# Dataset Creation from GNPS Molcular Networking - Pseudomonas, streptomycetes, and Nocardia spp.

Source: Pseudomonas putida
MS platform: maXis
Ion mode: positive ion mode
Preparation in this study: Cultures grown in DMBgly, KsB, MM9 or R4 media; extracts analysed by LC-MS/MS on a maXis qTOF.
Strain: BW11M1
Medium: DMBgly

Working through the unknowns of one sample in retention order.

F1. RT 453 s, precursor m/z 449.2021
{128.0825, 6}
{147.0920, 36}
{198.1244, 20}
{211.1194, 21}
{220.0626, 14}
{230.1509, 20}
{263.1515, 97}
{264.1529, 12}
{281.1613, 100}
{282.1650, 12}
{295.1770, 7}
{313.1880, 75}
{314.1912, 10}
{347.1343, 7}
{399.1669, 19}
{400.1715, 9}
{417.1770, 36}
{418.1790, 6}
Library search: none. No confident formula. Losses from the precursor: CH4O to 417.1770. By mass alone: 147.0920 C9H11N2+.

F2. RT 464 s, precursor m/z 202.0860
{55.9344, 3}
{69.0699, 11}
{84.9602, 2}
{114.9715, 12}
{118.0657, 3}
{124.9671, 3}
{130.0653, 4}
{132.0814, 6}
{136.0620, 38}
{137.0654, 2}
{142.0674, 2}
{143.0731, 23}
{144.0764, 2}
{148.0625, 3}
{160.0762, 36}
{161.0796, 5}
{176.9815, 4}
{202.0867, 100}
Ion formula probably C12H12NO2+.

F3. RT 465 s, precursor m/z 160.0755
{72.9380, 8}
{72.9868, 13}
{91.0544, 15} [C7H7+ (loss of C3H3NO)]
{103.0548, 7} [C8H7+ (loss of C2H3NO)]
{106.0659, 14} [C7H8N+ (loss of C3H2O)]
{106.9923, 9}
{107.0497, 11} [C7H7O+ (loss of C3H3N)]
{115.0544, 12} [C9H7+ (loss of CH3NO)]
{116.0496, 9} [C8H6N+ (loss of C2H4O)]
{117.0575, 34} [C8H7N+•]
{118.0653, 100} [C8H8N+ (loss of C2H2O)]
{119.0676, 11}
{130.0652, 90} [C9H8N+ (loss of CH2O)]
{131.0707, 15}
{132.0805, 34} [C9H10N+ (loss of CO)]
{134.0606, 32} [C8H8NO+ (loss of C2H2)]
{158.0596, 7}
{160.0761, 7} [precursor]
Tentatively Indole-3-acetaldehyde, O=CCc1c[nH]c2ccccc12 or a related isomer (C10H9NO, [M+H]+). Estimated probability 0.68.
Structure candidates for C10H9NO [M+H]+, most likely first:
  Indole-3-acetaldehyde, O=CCc1c[nH]c2ccccc12 (0.32)
  none of these (0.68)

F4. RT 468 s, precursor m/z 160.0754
{72.9377, 4}
{72.9863, 5}
{91.0543, 16} [C7H7+ (loss of C3H3NO)]
{105.0713, 3}
{106.0654, 11} [C7H8N+ (loss of C3H2O)]
{106.9927, 5}
{107.0490, 6} [C7H7O+ (loss of C3H3N)]
{115.0546, 12} [C9H7+ (loss of CH3NO)]
{116.0498, 7} [C8H6N+ (loss of C2H4O)]
{117.0575, 28} [C8H7N+•]
{118.0652, 100} [C8H8N+ (loss of C2H2O)]
{119.0689, 8}
{130.0654, 61} [C9H8N+ (loss of CH2O)]
{131.0724, 15} [C9H9N+•]
{132.0437, 5} [C8H6NO+ (loss of C2H4)]
{132.0810, 29} [C9H10N+ (loss of CO)]
{134.0604, 15} [C8H8NO+ (loss of C2H2)]
{160.0750, 4} [precursor]
Tentatively Indole-3-acetaldehyde, O=CCc1c[nH]c2ccccc12 or a related isomer (C10H9NO, [M+H]+). Estimated probability 0.70.
Structure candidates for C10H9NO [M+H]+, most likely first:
  Indole-3-acetaldehyde, O=CCc1c[nH]c2ccccc12 (0.33)
  none of these (0.67)

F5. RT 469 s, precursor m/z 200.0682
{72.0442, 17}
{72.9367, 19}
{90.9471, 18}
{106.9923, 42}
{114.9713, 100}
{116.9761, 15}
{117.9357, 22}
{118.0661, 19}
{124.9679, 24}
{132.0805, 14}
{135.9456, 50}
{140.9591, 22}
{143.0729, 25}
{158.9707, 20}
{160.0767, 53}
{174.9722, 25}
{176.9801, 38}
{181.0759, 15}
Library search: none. No confident formula. By mass alone: 132.0805 C9H10N+, 72.0442 C3H6NO+.

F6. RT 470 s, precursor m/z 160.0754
{63.0023, 3}
{72.9376, 5}
{91.0544, 11} [C7H7+ (loss of C3H3NO)]
{105.0703, 5} [C8H9+ (loss of C2HNO)]
{106.0650, 6} [C7H8N+ (loss of C3H2O)]
{106.9925, 4}
{115.0546, 12} [C9H7+ (loss of CH3NO)]
{116.0507, 5} [C8H6N+ (loss of C2H4O)]
{117.0574, 36} [C8H7N+•]
{118.0654, 100} [C8H8N+ (loss of C2H2O)]
{119.0691, 11}
{130.0653, 60} [C9H8N+ (loss of CH2O)]
{131.0732, 19} [C9H9N+•]
{132.0811, 33} [C9H10N+ (loss of CO)]
{133.0517, 4}
{133.0843, 4}
{134.0602, 18} [C8H8NO+ (loss of C2H2)]
{160.0753, 4} [precursor]
Tentatively Indole-3-acetaldehyde, O=CCc1c[nH]c2ccccc12 or a related isomer (C10H9NO, [M+H]+). Estimated probability 0.70.
Structure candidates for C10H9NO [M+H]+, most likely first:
  Indole-3-acetaldehyde, O=CCc1c[nH]c2ccccc12 (0.33)
  none of these (0.67)

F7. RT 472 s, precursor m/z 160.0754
{71.0494, 3}
{72.9372, 4}
{72.9868, 5}
{91.0545, 9} [C7H7+ (loss of C3H3NO)]
{105.0698, 6} [C8H9+ (loss of C2HNO)]
{106.0652, 5} [C7H8N+ (loss of C3H2O)]
{107.0493, 3}
{115.0542, 12} [C9H7+ (loss of CH3NO)]
{116.0499, 4} [C8H6N+ (loss of C2H4O)]
{117.0574, 34} [C8H7N+•]
{118.0653, 100} [C8H8N+ (loss of C2H2O)]
{119.0686, 11}
{130.0655, 52} [C9H8N+ (loss of CH2O)]
{131.0724, 13} [C9H9N+•]
{132.0810, 28} [C9H10N+ (loss of CO)]
{134.0600, 13} [C8H8NO+ (loss of C2H2)]
{158.0609, 4}
{160.0766, 6} [precursor]
[M+H]+ of C10H9NO; probably Indole-3-acetaldehyde, O=CCc1c[nH]c2ccccc12 or a near isomer. Class: Indoles and derivatives. Estimated probability 0.70.
Structure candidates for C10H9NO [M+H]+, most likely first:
  Indole-3-acetaldehyde, O=CCc1c[nH]c2ccccc12 (0.33)
  none of these (0.67)

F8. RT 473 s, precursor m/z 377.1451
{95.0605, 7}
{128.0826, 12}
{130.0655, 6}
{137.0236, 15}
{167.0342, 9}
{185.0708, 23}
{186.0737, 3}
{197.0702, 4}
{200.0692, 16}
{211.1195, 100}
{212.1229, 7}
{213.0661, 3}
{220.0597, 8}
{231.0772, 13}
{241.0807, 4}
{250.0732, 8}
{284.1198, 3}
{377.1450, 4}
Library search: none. No confident formula. By mass alone: 130.0655 C9H8N+, 95.0605 C5H7N2+.

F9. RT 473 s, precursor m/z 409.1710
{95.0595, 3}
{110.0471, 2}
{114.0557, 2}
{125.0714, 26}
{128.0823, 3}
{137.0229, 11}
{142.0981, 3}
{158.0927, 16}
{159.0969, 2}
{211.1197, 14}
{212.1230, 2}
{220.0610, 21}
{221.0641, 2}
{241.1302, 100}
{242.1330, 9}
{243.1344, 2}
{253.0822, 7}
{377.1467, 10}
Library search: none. Formula candidates: C18H25N4O7+ (score 0.19, explains 81%). By mass alone: 158.0927 C6H12N3O2+, 125.0714 C6H9N2O+.

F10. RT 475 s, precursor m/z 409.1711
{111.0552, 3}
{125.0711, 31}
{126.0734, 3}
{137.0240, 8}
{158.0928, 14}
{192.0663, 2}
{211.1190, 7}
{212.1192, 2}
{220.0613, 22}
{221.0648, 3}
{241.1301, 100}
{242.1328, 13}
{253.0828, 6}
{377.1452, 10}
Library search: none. Formula candidates: C18H25N4O7+ (score 0.29, explains 86%). By mass alone: 158.0928 C6H12N3O2+, 125.0711 C6H9N2O+.

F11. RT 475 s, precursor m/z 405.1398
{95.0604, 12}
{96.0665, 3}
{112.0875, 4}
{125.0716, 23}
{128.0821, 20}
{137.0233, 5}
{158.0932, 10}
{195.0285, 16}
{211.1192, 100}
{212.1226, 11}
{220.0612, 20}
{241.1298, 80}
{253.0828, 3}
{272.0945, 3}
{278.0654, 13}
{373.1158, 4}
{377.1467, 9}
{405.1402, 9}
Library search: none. Formula candidates: C18H21N4O7+ (score 0.51, explains 86%). If right, neutral C18H20N4O7, [M+H]+. Assuming C18H21N4O7+: peaks explained: 377.1467 C17H21N4O6+, 373.1158 C17H17N4O6+, 241.1298 C10H17N4O3+, 220.0612 C11H10NO4+, 211.1192 C9H15N4O2+, 195.0285 C9H7O5+, 158.0932 C6H12N3O2+, 137.0233 C7H5O3+, 128.0821 C5H10N3O+, 125.0716 C6H9N2O+, 95.0604 C5H7N2+.

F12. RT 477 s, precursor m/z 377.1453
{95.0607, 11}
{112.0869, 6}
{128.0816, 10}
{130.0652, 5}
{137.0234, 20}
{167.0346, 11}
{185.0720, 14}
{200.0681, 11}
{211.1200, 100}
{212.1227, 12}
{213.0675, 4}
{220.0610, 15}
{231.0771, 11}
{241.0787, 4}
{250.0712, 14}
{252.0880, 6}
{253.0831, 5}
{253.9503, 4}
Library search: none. Formula candidates: C17H21N4O6+ (score 0.13, explains 85%). By mass alone: 130.0652 C9H8N+, 128.0816 C5H10N3O+, 112.0869 C5H10N3+, 95.0607 C5H7N2+.

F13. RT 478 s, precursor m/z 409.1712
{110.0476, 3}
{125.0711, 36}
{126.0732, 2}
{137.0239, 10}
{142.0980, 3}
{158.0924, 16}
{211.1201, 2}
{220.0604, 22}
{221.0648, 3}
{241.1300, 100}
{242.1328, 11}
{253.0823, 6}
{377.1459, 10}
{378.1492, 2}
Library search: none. Formula candidates: C18H25N4O7+ (score 0.21, explains 77%). By mass alone: 158.0924 C6H12N3O2+, 125.0711 C6H9N2O+.

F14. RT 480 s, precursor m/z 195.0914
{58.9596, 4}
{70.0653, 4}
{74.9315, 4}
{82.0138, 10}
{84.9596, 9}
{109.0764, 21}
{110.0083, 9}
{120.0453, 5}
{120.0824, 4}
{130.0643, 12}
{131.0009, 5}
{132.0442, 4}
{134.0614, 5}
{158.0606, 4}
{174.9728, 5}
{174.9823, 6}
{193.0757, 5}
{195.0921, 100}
Ion formula probably C13H11N2+.

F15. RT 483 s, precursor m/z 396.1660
{95.0605, 5} [C5H7N2+]
{112.0872, 6} [C5H10N3+]
{128.0825, 4}
{144.0446, 5} [C9H6NO+]
{186.0553, 11} [C11H8NO2+]
{211.1193, 100} [C9H15N4O2+]
{212.1225, 11}
Ion formula probably C20H22N5O4+. Estimated probability 0.58.

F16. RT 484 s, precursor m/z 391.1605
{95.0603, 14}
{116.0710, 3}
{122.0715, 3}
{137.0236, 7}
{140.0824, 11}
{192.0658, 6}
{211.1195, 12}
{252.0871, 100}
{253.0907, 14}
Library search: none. Formula candidates: C18H23N4O6+ (score 0.71, explains 90%). If right, neutral C18H22N4O6, [M+H]+. Assuming C18H23N4O6+: fragment formulas: 252.0871 C12H14NO5+, 211.1195 C9H15N4O2+, 192.0658 C10H10NO3+, 140.0824 C6H10N3O+, 137.0236 C7H5O3+, 95.0603 C5H7N2+.

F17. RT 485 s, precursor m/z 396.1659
{95.0606, 8} [C5H7N2+]
{112.0872, 7} [C5H10N3+]
{128.0821, 6} [C5H10N3O+]
{144.0445, 5} [C9H6NO+]
{186.0553, 11} [C11H8NO2+]
{211.1193, 100} [C9H15N4O2+]
{212.1224, 12}
{237.0982, 2}
Ion formula probably C20H22N5O4+. Estimated probability 0.58.

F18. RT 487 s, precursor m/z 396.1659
{95.0605, 7} [C5H7N2+]
{112.0871, 7} [C5H10N3+]
{128.0822, 6} [C5H10N3O+]
{138.0665, 2}
{144.0446, 4} [C9H6NO+]
{186.0553, 11} [C11H8NO2+]
{211.1195, 100} [C9H15N4O2+]
{212.1227, 11}
{237.0992, 2}
Ion formula probably C20H22N5O4+. Estimated probability 0.58.

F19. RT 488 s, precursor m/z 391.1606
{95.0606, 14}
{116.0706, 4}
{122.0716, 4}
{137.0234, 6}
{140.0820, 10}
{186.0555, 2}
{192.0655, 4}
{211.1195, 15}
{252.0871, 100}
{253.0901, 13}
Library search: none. Formula candidates: C18H23N4O6+ (score 0.72, explains 91%). If right, neutral C18H22N4O6, [M+H]+. Assuming C18H23N4O6+: main product ions: 252.0871 C12H14NO5+, 211.1195 C9H15N4O2+, 192.0655 C10H10NO3+, 140.0820 C6H10N3O+, 137.0234 C7H5O3+, 122.0716 C6H8N3+, 95.0606 C5H7N2+.

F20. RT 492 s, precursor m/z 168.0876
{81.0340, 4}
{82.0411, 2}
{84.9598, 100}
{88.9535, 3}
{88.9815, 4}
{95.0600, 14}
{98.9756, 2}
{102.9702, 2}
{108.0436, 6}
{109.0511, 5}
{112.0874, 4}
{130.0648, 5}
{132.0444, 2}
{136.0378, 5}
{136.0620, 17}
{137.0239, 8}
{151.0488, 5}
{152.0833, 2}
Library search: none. No confident formula. Losses from the precursor: CH4O to 136.0620. By mass alone: 136.0620 C5H6N5+, 95.0600 C5H7N2+.

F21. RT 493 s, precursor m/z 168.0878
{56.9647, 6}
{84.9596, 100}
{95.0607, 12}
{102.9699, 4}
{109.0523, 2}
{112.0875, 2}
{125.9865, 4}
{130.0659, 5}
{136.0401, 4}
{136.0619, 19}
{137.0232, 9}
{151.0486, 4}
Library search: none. No confident formula. Losses from the precursor: CH4O to 136.0619. By mass alone: 136.0619 C5H6N5+, 95.0607 C5H7N2+.

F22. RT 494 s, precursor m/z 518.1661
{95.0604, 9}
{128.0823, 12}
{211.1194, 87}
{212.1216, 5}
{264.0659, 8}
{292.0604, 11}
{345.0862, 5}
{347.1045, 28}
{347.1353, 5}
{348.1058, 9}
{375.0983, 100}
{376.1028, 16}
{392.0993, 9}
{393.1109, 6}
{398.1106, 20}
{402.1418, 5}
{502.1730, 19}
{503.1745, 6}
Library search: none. Formula candidates: C26H24N5O7+ (score 0.08, explains 94%). By mass alone: 128.0823 C5H10N3O+, 95.0604 C5H7N2+.

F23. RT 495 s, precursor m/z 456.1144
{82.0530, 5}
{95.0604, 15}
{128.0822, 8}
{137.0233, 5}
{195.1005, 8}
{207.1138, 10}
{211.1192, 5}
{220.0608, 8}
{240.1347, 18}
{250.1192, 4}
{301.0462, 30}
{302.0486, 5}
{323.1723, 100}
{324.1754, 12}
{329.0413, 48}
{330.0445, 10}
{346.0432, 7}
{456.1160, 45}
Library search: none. No confident formula. By mass alone: 128.0822 C5H10N3O+, 95.0604 C5H7N2+.

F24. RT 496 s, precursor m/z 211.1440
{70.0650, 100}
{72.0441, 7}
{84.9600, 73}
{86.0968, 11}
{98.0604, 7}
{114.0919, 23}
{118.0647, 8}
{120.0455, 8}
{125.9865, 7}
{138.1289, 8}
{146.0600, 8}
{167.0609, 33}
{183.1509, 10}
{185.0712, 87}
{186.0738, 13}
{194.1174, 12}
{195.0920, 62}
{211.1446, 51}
Tentatively Cyclo(proline-leucine), CC(C)CC1NC(=O)C2CCCN2C1=O or a related isomer (C11H18N2O2, [M+H]+). Some main peaks are unassigned, so the spectrum may be mixed.

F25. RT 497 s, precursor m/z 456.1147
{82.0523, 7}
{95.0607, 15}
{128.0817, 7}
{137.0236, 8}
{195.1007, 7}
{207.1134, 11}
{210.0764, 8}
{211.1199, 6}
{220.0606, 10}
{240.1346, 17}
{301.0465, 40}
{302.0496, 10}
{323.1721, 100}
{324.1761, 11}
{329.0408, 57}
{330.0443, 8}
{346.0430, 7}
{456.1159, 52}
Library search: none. No confident formula. By mass alone: 128.0817 C5H10N3O+, 95.0607 C5H7N2+.
